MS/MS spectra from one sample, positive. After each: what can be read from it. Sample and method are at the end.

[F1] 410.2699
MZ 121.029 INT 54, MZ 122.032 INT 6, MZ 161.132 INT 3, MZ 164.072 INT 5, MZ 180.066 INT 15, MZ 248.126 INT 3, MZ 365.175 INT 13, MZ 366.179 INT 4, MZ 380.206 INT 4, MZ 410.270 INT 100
Tentative composition C26H36NO3+. This scan alone may not settle the call. Confidence 0.79. Observed at 531 s.

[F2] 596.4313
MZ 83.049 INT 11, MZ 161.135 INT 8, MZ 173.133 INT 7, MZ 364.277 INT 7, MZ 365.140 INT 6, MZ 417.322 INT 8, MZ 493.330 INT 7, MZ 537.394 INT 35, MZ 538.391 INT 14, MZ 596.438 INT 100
Tentative composition C37H58NO5+. This ion alone may not settle the call. Confidence 0.60. Observed at 523 s.

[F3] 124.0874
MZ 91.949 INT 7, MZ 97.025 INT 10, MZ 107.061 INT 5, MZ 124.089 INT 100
Tentative composition C6H10N3+. Observed at 516 s.

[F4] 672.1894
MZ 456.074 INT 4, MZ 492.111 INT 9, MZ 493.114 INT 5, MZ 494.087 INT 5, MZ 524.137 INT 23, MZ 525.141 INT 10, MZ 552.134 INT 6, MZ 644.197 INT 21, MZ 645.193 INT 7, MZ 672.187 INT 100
Neutral losses: CO to 644.197. Observed at 536 s.

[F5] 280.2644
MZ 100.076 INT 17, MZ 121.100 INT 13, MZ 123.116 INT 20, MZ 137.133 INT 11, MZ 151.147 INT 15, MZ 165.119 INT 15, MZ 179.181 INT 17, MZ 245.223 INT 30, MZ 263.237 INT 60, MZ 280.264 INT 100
Main product ions: 263.237 C18H31O+, 179.181 C13H23+, 123.116 C9H15+. Tentatively the lipid FA 18:2 amide (C18H33NO, [M+H]+). Observed at 518 s.

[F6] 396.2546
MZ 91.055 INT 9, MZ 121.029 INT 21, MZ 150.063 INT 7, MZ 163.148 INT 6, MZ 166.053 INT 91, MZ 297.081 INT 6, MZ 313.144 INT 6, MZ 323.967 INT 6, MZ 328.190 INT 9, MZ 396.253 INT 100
Tentative composition C25H34NO3+. This scan alone may not settle the call. Observed at 506 s.

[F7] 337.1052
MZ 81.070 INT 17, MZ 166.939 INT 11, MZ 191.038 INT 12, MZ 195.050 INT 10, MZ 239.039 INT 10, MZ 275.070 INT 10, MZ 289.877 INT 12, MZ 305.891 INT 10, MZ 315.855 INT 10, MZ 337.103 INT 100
Tentative composition C18H18NaO5+. This scan alone may not settle the call. Observed at 524 s.

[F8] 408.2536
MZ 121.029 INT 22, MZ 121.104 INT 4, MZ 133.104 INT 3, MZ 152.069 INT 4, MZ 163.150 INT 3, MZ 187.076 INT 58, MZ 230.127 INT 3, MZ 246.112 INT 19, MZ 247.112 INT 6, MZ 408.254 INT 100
Tentative composition C26H34NO3+. This scan alone may not settle the call. Confidence 0.80. Observed at 551 s.

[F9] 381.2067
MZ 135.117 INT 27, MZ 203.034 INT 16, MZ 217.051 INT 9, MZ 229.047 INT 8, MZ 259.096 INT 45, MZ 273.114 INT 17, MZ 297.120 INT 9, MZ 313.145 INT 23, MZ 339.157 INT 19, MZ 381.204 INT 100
Peaks explained: 313.145 C19H21O4+, 259.096 C15H15O4+, 135.117 C10H15+. Ion C24H29O4+, likely [M+H]+ of C24H28O4; structure open. Confidence 0.74. Observed at 519 s.
Candidates for C24H28O4 [M+H]+, with the chance of each: Kinocoumarin, C=CC(C)(C)C1=Cc2c(c(C(C)(C)C=C)c3oc(=O)ccc3c2O)OC1(C)C (0.08) | Clausarin, C=CC(C)(C)c1cc2c(O)c3c(c(C(C)(C)C=C)c2oc1=O)OC(C)(C)C=C3 (0.06) | not listed (0.86)

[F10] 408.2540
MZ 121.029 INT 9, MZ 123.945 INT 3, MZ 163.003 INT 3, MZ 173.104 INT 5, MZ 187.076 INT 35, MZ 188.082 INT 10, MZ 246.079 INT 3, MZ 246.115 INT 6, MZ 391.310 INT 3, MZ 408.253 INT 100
Tentative composition C26H34NO3+. This scan alone may not settle the call. Confidence 0.80. Observed at 553 s.

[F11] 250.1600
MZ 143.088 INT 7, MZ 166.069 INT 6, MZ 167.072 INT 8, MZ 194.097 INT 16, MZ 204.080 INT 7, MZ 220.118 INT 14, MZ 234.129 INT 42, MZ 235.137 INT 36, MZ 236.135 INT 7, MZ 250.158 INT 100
Fragments: 234.129 C17H16N+, 194.097 C14H12N+. Ion C18H20N+, likely [M+H]+ of C18H19N; structure open. Confidence 0.80. Observed at 541 s.

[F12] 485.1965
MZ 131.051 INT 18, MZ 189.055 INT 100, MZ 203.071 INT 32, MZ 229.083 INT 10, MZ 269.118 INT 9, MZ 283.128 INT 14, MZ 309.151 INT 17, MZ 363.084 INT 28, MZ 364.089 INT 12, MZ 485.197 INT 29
Ion C30H29O6+, likely [M+H]+ of C30H28O6; structure open. Confidence 0.84. Observed at 505 s.

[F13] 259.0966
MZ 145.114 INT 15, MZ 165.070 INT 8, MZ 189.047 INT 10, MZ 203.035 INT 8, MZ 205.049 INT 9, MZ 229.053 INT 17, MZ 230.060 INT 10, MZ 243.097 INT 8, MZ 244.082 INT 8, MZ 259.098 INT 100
Ion C15H15O4+, likely [M+H]+ of C15H14O4; structure open. Observed at 538 s.

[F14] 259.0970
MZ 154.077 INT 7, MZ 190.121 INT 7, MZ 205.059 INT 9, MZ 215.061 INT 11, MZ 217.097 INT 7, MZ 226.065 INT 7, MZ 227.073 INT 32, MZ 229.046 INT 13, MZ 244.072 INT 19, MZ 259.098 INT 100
Composition C15H15O4+; not identified further. Observed at 528 s.

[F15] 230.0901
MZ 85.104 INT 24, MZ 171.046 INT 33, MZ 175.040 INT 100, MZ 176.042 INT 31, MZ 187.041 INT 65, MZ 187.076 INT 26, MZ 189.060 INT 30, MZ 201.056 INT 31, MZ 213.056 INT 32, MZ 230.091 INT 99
Tentative composition C14H13O3+. What was isolated is the M+1 isotope of that ion. Observed at 539 s.

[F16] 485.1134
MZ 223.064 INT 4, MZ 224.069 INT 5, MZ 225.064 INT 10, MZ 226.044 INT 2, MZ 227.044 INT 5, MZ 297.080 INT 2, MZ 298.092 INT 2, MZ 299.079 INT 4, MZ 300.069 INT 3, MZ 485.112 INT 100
Tentative composition C23H21F3N2NaO3S+. This ion alone may not settle the call. Confidence 0.89. Observed at 546 s.

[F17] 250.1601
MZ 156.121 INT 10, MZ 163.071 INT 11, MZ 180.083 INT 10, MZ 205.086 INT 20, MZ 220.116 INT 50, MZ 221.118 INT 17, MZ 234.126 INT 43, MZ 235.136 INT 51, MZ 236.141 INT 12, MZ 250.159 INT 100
Composition C18H20N+; not identified further. This scan alone may not settle the call. Observed at 545 s.

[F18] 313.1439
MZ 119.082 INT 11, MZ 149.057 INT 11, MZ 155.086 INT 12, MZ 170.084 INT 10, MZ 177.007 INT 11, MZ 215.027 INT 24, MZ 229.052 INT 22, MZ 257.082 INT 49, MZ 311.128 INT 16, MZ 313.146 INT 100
Tentative composition C19H21O4+. Observed at 521 s.

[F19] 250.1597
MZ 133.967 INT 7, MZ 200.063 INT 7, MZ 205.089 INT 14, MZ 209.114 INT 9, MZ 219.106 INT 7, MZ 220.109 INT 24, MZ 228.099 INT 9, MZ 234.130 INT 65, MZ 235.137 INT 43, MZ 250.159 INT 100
Tentative composition C18H20N+. Confidence 0.63. Observed at 533 s.

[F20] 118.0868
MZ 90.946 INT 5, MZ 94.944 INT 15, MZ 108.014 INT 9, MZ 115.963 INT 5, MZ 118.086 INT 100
Tentative composition C5H12NO2+. Observed at 546 s.

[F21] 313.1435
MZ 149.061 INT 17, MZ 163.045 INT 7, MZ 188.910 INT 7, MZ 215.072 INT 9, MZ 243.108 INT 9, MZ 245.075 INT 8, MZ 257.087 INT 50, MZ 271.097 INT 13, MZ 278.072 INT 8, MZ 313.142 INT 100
Main product ions: 271.097 C16H15O4+, 149.061 C9H9O2+. Ion C19H21O4+, likely [M+H]+ of C19H20O4; structure open. Observed at 522 s.

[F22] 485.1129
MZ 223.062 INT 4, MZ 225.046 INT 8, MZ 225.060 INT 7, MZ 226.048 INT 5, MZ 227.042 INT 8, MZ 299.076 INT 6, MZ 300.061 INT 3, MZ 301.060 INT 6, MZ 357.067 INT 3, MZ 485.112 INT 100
Tentative composition C23H21F3N2NaO3S+. This ion alone may not settle the call. Confidence 0.63. Observed at 547 s.

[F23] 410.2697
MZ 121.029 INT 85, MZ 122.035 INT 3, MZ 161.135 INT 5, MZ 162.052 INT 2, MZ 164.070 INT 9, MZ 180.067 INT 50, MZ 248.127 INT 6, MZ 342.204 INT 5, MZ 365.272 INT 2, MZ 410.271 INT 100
Tentative composition C26H36NO3+. This scan alone may not settle the call. Confidence 0.79. Observed at 529 s.

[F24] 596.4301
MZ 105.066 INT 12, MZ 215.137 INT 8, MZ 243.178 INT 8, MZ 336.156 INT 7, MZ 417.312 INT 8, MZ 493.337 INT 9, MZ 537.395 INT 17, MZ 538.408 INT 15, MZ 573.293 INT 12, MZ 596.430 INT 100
Tentative composition C37H58NO5+. This ion alone may not settle the call. Observed at 522 s.

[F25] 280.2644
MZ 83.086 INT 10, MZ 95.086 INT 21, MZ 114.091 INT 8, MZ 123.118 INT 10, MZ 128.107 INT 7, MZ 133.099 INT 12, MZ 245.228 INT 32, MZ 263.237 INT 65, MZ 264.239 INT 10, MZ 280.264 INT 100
Probably FA 18:2 amide, C18H33NO, as [M+H]+. Confidence 0.75. Observed at 519 s.

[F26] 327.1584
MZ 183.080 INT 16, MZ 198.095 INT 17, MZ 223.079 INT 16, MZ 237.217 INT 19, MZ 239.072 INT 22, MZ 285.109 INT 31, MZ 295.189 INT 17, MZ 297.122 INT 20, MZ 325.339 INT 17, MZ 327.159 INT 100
Composition C20H23O4+; not identified further. This scan alone may not settle the call. Much of the strong signal is not assigned to this ion. Observed at 511 s.

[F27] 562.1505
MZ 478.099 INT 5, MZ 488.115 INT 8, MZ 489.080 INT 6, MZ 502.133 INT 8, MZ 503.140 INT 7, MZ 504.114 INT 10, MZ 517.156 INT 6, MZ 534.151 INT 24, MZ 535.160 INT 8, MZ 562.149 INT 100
Ion C33H24NO8+, likely [M+H]+ of C33H23NO8; structure open. Confidence 0.78. Observed at 516 s.

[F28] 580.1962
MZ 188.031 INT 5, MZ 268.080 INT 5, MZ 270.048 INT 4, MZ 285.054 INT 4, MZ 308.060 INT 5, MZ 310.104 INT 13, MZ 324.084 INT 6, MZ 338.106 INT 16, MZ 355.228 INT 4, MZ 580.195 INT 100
Tentative composition C34H30NO8+. This scan alone may not settle the call. Observed at 549 s.

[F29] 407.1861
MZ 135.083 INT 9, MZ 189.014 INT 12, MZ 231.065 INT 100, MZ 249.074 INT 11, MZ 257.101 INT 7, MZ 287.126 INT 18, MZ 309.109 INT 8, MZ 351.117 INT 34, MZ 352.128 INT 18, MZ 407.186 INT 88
Fragment formulas: 287.126 C17H19O4+, 231.065 C13H11O4+. Ion C25H27O5+, likely [M+H]+ of C25H26O5; structure open. Confidence 0.83. Observed at 516 s.
Candidates for C25H26O5 [M+H]+, with the chance of each: Erythrisenegalone, CC(C)=CCc1c(O)c2c(c3c1OC(C)(C)C=C3)OC(c1ccc(O)cc1)CC2=O (0.09) | lupinifolin, CC(C)=CCc1c2c(c(O)c3c1OC(c1ccc(O)cc1)CC3=O)C=CC(C)(C)O2 (0.04) | CC(C)=CCc1c(O)c(C(=O)C=Cc2ccc(O)cc2)c(O)c2c1OC(C)(C)C=C2 (0.04) | not listed (0.83)

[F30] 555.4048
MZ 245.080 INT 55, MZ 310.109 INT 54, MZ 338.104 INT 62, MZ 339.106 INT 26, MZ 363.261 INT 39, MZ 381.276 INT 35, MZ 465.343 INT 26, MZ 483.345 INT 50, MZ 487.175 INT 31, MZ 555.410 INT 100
Tentative composition C35H55O5+. This scan alone may not settle the call. Observed at 526 s.

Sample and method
Sample origin: Citrus sinensis
Acquired on: maXis 4G
Study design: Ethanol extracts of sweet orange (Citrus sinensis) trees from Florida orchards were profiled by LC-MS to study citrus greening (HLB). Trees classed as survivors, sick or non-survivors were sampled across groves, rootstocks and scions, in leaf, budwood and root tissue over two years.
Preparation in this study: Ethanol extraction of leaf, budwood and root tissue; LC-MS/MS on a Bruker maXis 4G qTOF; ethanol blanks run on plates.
Extract: ethanol
Strain: Ruby Red scion
Disease rating: 2
Material: Roots
Setting: orchard grove
Health: Survivor
Genotype: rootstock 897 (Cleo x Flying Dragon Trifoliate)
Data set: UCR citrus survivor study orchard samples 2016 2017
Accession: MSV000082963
